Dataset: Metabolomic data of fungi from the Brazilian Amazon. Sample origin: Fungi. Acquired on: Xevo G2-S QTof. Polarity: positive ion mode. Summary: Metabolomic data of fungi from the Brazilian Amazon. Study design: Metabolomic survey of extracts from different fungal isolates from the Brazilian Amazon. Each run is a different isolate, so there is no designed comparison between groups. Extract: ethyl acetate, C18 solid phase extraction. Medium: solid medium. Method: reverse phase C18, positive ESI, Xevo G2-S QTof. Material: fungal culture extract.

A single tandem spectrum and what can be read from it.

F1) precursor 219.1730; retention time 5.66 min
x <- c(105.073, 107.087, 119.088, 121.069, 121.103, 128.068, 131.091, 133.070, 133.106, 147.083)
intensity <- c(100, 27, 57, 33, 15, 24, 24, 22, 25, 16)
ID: Tentative composition C15H23O+. Much of the strong signal is not assigned to this ion.
